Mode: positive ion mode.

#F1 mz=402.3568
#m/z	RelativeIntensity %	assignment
283.264	100.0	C18H35O2+
284.267	18.4
402.356	11.0	C23H48NO4+ (precursor)
Interpretation: [M]+ of C23H48NO4; probably 2-hexadecanoyloxyethyl-bis(2-hydroxyethyl)-methylazanium, CCCCCCCCCCCCCCCC(=O)OCC[N+](C)(CCO)CCO or a near isomer. (p = 0.70). Eluted at 7.9 min.
Possible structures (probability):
  2-hexadecanoyloxyethyl-bis(2-hydroxyethyl)-methylazanium, CCCCCCCCCCCCCCCC(=O)OCC[N+](C)(CCO)CCO as [M]+ 70%
  2-[2-[2-(methylamino)ethoxy]ethoxy]ethyl hexadecanoate, CCCCCCCCCCCCCCCC(=O)OCCOCCOCCNC as [M+H]+ 3%
  not listed 27%

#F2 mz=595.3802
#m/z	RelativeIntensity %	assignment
595.380	100.0	C33H55O9+ (precursor)
509.271	4.1	C27H41O9+ loss of C6H14
155.070	2.0	C8H11O3+
Interpretation: Tentative composition C33H55O9+. A better scan would help confirm this. (p = 0.90). Eluted at 8.2 min.

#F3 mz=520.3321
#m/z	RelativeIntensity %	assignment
133.087	100.0	C6H13O3+ (*CCOCCOCCO)
177.113	53.5	C8H17O4+ (*CCOCCOCCOCCO)
503.304	24.2	C22H47O12+ loss of NH3
221.138	16.7	C10H21O5+ (*CCOCCOCCOCCOCCO)
504.307	12.8	C21H46NO12+ loss of CH4
134.092	12.1
178.115	11.4
175.098	10.2
265.163	9.2	C12H25O6+ (*CCOCCOCCOCCOCCOCCO)
309.194	6.7
283.173	5.0	C12H27O7+ (*OCCOCCOCCOCCOCCOCCO)
353.218	4.9
415.253	4.8	C18H39O10+ (*OCCOCCOCCOCCOCCOCCOCCOCCOCCO)
131.072	4.7
397.238	4.7
520.330	4.7	C22H50NO12+ (precursor)
416.251	4.4	C17H38NO10+
239.148	4.4	C10H23O6+ (*OCCOCCOCCOCCOCCO)
Interpretation: [M+NH4]+ of C22H46O12, probably undecaethylene glycol, OCCOCCOCCOCCOCCOCCOCCOCCOCCOCCOCCO. Likely class: Organooxygen compounds. A better scan would help confirm this. (p = 0.81). Eluted at 3.4 min.
Possible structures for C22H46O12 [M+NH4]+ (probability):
  undecaethylene glycol, OCCOCCOCCOCCOCCOCCOCCOCCOCCOCCOCCO 81%
  not listed 19%

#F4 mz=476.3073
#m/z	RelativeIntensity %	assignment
133.087	100.0	C6H13O3+ (*CCOCCOCCO)
177.113	50.0	C8H17O4+ (*CCOCCOCCOCCO)
459.280	28.8	C20H43O11+ loss of NH3
175.098	14.3
221.139	12.4	C10H21O5+ (*CCOCCOCCOCCOCCO)
134.089	12.1
265.168	8.6
239.149	7.2	C10H23O6+ (*OCCOCCOCCOCCOCCO)
460.279	7.1	C19H42NO11+ loss of CH4
415.249	7.1	C18H39O10+ (*OCCOCCOCCOCCOCCOCCOCCOCCOCCO)
249.123	6.6
178.114	6.2
327.195	5.6
309.193	4.4
131.070	4.2	C6H11O3+
Interpretation: [M+NH4]+ of C20H42O11, probably decaethylene glycol, OCCOCCOCCOCCOCCOCCOCCOCCOCCOCCO. Likely class: Organooxygen compounds. (p = 0.87). Eluted at 3.3 min.
Possible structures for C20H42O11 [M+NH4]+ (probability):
  decaethylene glycol, OCCOCCOCCOCCOCCOCCOCCOCCOCCOCCO 87%
  not listed 13%

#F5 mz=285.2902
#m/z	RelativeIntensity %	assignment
240.232	100.0	C15H30NO+ loss of C2H7N
241.233	16.9
183.174	10.6	C12H23O+
285.288	7.3	C17H37N2O+ (precursor)
242.238	3.6
109.100	3.3
Interpretation: [M+H]+ of C17H36N2O; probably N-[3-(Dimethylamino)propyl]dodecanamide, CCCCCCCCCCCC(=O)NCCCN(C)C or a near isomer. Likely class: Fatty Acyls. (p = 0.90). Eluted at 6.0 min.
Possible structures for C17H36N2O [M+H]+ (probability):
  N-[3-(Dimethylamino)propyl]dodecanamide, CCCCCCCCCCCC(=O)NCCCN(C)C 90%
  not listed 10%

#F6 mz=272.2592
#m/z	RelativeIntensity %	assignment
272.259	100.0	C16H34NO2+ (precursor)
104.071	15.2	C4H10NO2+
102.055	4.7	C4H8NO2+
Interpretation: Composition C16H34NO2+; not identified further. (p = 1.00). Eluted at 6.2 min.
Possible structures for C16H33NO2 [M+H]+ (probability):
  2-(Dodecyldimethylammonio)acetate, CCCCCCCCCCCC[N+](C)(C)CC(=O)[O-] 30%
  not listed 70%

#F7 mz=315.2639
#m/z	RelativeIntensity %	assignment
212.201	100.0	C13H26NO+
155.143	23.0	C10H19O+
213.203	13.2
214.207	3.9
Interpretation: Tentatively 2-[3-(decanoylamino)propyl-dimethylazaniumyl]acetate, CCCCCCCCCC(=O)NCCC[N+](C)(C)CC(=O)[O-] (C17H34N2O3, [M+H]+). (p = 0.54). Eluted at 5.1 min.
Possible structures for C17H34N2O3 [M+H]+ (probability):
  2-[3-(decanoylamino)propyl-dimethylazaniumyl]acetate, CCCCCCCCCC(=O)NCCC[N+](C)(C)CC(=O)[O-] 54%
  not listed 46%

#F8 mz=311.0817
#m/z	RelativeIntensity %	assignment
156.078	100.0
108.045	35.8	C6H6NO+
156.012	32.0	C6H6NO2S+ (*S(=O)(=O)c1ccc(N)cc1)
245.103	15.3	C12H13N4O2+ loss of H2O2S
311.082	13.3	C12H15N4O4S+ (precursor)
218.023	13.3	C6H8N3O4S+ (*S(=O)(=O)Nc1cc(OC)nc(OC)n1)
154.062	11.5
173.059	10.4
155.069	10.0	C8H11O3+
141.054	6.4	C7H9O3+
157.081	5.8
92.050	5.2	C6H6N+ (*c1ccc(N)cc1)
230.080	3.8
Interpretation: [M+H]+ of C12H14N4O4S, probably Sulfadimethoxine, COc1cc(NS(=O)(=O)c2ccc(N)cc2)nc(OC)n1. (p = 0.78). Eluted at 4.4 min.
Possible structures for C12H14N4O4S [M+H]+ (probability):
  Sulfadimethoxine, COc1cc(NS(=O)(=O)c2ccc(N)cc2)nc(OC)n1 78%
  sulphamoprine, COc1cc(OC)nc(NS(=O)(=O)c2ccc(N)cc2)n1 9%
  Sulfadoxine, COc1ncnc(NS(=O)(=O)c2ccc(N)cc2)c1OC 5%
  not listed 8%

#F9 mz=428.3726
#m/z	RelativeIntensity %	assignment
309.278	100.0	C20H37O2+
310.283	21.0
310.308	18.5	C20H40NO+
428.373	10.8	C25H50NO4+ (precursor)
311.309	3.5
Interpretation: Tentatively CCCCCCCCC=CCCCCCCCC(=O)OCC[N+](C)(CCO)CCO or a related isomer (C25H50NO4, [M]+). (p = 0.58). Eluted at 8.2 min.
Possible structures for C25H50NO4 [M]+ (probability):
  CCCCCCCCC=CCCCCCCCC(=O)OCC[N+](C)(CCO)CCO 58%
  not listed 42%

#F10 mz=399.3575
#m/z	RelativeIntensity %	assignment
296.295	100.0	C19H38NO+
297.297	24.1
298.301	3.0
Interpretation: [M+H]+ of C23H46N2O3; probably pendecamaine, CCCCCCCCCCCCCCCC(=O)NCCC[N+](C)(C)CC(=O)[O-] or a near isomer. Likely class: Carboxylic acids and derivatives. (p = 0.80). Eluted at 7.5 min.
Possible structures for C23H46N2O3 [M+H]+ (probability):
  pendecamaine, CCCCCCCCCCCCCCCC(=O)NCCC[N+](C)(C)CC(=O)[O-] 80%
  not listed 20%

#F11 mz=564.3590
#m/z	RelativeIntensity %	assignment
133.087	100.0	C6H13O3+
177.113	69.8	C8H17O4+
221.141	14.6
175.098	12.2	C8H15O4+
547.330	10.8	C24H51O13+ loss of NH3
134.090	10.6
548.333	9.5	C23H50NO13+ loss of CH4
327.200	8.6	C14H31O8+
265.163	7.3	C12H25O6+
503.298	6.9
353.219	5.8
293.147	5.4
309.189	5.4	C14H29O7+
219.118	4.8	C17H15+
Interpretation: Tentatively dodecaethylene glycol, OCCOCCOCCOCCOCCOCCOCCOCCOCCOCCOCCOCCO (C24H50O13, [M+NH4]+). Likely class: Organooxygen compounds. (p = 0.64). Eluted at 3.6 min.
Possible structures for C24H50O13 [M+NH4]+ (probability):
  dodecaethylene glycol, OCCOCCOCCOCCOCCOCCOCCOCCOCCOCCOCCOCCO 64%
  COC(COCCOCCOCCOCCOCCOCCOCCOCCOCCOCCO)OC 3%
  not listed 33%

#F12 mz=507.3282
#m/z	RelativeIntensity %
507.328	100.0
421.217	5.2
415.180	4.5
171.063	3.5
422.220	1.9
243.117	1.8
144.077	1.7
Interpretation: Tentative composition C29H47O7+. Eluted at 8.3 min.

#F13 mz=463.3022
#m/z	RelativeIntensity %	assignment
463.301	100.0	C25H44NaO6+ (precursor)
377.194	3.9	C19H30NaO6+ loss of C6H14
433.190	3.2
337.161	3.2	C16H26NaO6+
156.076	3.1
133.087	2.4
333.197	2.3
177.110	2.1
144.083	2.1
415.175	1.9
Interpretation: Tentative composition C25H44NaO6+. This ion alone may not settle the call. (p = 0.69). Eluted at 8.3 min.

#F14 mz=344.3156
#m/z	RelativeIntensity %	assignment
255.232	100.0	C16H31O2+ loss of C4H11NO
282.279	25.6	C18H36NO+ loss of C2H6O2
256.236	10.5
283.281	7.4
344.315	7.2	C20H42NO3+ (precursor)
Interpretation: Tentative composition C20H42NO3+. (p = 0.74). Eluted at 7.4 min.

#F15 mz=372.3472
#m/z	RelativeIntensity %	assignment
283.264	100.0	C18H35O2+ loss of C4H11NO
284.267	19.3
310.310	12.4	C20H40NO+ loss of C2H6O2
372.348	6.9	C22H46NO3+ (precursor)
311.312	4.2
285.273	3.1
Interpretation: Ion C22H46NO3+, likely [M+H]+ of C22H45NO3; structure open. (p = 0.82). Eluted at 8.1 min.
Possible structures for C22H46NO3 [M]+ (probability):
  2-hexadecanoyloxyethyl-(2-hydroxyethyl)-dimethylazanium, CCCCCCCCCCCCCCCC(=O)OCC[N+](C)(C)CCO 11%
  not listed 89%

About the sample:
Species named by the depositors: Homo sapiens
MS platform: maXis
Material: child mattress dust
Health: no asthma
Data set: Mattress Dust
Keywords: asthma
Accession: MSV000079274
